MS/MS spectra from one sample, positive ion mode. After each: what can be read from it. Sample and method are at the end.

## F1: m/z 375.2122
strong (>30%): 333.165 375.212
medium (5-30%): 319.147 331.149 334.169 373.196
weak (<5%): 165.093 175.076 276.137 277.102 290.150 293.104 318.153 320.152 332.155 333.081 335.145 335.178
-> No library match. Candidate ion formulas, none certain: C29H27+, score 0.18; C17H31N2O7+, score 0.14. Losses from the precursor: C3H6 to 333.165. tR 547 s.

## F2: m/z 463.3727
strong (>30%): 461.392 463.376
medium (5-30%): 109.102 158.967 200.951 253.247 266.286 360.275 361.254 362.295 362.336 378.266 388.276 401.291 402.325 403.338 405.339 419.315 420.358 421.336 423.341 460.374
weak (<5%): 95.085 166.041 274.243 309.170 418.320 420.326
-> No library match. Formula: undetermined. By mass alone: 109.102 C8H13+, 95.085 C7H11+. tR 549 s.

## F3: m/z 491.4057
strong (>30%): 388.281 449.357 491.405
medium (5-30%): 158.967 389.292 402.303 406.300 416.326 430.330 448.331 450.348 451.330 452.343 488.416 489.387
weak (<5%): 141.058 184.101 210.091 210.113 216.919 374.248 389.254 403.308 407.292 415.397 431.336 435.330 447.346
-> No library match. Candidate ion formulas, none certain: C26H55N2O6+, score 0.14. Losses from the precursor: C3H6 to 449.357. tR 559 s.

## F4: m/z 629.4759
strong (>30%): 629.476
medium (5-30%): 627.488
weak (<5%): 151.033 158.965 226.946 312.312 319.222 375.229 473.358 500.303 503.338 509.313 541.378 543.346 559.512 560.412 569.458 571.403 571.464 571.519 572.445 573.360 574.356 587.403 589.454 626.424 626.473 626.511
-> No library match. Formula: undetermined. Losses from the precursor: C2H4O2 to 569.458. tR 560 s.

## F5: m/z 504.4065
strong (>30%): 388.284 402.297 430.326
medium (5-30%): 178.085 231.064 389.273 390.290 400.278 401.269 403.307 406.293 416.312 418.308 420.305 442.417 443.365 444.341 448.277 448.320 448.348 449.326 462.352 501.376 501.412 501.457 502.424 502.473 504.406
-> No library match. Candidate ion formulas, none certain: C31H54NO4+, score 0.23. tR 561 s.

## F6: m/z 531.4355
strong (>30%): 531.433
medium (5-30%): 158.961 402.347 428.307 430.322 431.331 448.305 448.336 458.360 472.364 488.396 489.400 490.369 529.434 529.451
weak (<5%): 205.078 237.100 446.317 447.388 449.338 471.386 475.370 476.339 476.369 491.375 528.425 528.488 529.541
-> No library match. Formula: undetermined. Losses from the precursor: C4H8 to 475.370, C3H9N to 472.364. tR 570 s.

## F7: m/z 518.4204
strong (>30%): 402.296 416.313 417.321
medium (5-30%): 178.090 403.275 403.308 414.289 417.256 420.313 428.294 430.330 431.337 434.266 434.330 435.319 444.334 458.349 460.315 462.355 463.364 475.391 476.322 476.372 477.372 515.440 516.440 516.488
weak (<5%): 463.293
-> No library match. Formula: undetermined. Losses from the precursor: C3H6 to 476.372, C4H8 to 462.355. tR 572 s.

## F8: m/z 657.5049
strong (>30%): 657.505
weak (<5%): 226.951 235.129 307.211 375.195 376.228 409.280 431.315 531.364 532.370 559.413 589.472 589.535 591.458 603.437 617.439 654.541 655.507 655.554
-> Tentative composition C39H70NaO6+. This scan alone may not settle the call. tR 581 s.

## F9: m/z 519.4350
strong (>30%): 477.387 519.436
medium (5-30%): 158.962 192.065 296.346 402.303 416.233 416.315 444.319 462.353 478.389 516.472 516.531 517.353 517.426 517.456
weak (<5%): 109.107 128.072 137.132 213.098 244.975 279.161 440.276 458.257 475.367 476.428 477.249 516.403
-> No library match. Formula: undetermined. Losses from the precursor: C3H6 to 477.387. By mass alone: 137.132 C10H17+. tR 585 s.

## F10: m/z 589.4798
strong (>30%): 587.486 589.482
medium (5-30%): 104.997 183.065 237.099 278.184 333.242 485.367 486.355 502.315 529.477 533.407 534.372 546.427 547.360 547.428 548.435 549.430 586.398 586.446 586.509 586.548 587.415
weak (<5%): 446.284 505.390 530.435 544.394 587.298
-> Ion formula C35H66NaO5+; adduct and structure open. This scan alone may not settle the call. tR 587 s.

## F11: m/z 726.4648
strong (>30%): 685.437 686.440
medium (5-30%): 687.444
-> Tentative composition C32H74NO12P2+. Another ion of the same compound would help confirm this. tR 589 s.

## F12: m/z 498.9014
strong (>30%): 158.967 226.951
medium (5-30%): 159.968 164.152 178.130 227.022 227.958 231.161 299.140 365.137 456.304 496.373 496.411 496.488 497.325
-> Likely inorganic or metal-containing ion. Confidence 0.80. tR 593 s.

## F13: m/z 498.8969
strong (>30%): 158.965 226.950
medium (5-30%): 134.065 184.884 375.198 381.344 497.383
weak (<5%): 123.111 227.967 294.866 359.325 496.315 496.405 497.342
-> Likely inorganic or metal-containing ion. Confidence 0.80. tR 595 s.

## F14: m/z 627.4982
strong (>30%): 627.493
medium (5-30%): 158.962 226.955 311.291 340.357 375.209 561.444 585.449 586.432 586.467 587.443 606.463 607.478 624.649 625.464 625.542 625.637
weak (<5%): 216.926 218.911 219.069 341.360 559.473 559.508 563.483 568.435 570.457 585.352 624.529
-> Tentative composition C38H68NaO5+. This scan alone may not settle the call. tR 597 s.

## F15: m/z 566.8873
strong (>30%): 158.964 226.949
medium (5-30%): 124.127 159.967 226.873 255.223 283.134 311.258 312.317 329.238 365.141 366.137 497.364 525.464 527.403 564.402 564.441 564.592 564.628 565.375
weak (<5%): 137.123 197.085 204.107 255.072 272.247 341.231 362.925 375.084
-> Likely salt cluster ion: C8O8F12Na5+. This scan alone may not settle the call. Confidence 0.69. tR 600 s.

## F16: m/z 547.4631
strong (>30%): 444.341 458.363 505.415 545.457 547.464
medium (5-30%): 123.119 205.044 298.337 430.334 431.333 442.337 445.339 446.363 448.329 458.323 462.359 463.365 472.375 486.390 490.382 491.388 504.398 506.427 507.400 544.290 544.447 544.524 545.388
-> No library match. Formula: undetermined. Losses from the precursor: C3H6 to 505.415. tR 603 s.

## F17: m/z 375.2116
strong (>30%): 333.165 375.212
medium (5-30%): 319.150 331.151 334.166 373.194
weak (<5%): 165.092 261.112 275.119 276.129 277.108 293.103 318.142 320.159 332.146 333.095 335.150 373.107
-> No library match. Candidate ion formulas, none certain: C17H31N2O7+, score 0.11. Losses from the precursor: C3H6 to 333.165, C4H8 to 319.150. tR 608 s.

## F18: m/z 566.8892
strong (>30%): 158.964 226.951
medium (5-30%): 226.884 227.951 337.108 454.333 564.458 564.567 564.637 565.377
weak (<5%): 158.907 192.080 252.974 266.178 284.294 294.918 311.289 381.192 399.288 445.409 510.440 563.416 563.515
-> Likely salt cluster ion: C8O8F12Na5+. Confidence 0.86. tR 608 s.

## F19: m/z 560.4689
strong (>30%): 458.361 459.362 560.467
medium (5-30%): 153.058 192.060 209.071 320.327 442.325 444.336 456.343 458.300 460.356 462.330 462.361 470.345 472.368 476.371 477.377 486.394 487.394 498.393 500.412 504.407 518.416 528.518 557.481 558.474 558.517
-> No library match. Candidate ion formulas, none certain: C35H62NO4+, score 0.37. Losses from the precursor: C4H8 to 504.407. tR 613 s.

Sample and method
Source given for the study: animalia
MS platform: maXis
Preparation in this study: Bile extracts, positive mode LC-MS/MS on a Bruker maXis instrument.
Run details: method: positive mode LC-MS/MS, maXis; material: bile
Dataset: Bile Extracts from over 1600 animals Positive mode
Tags: Bile Acids, Animals, Bile Salts
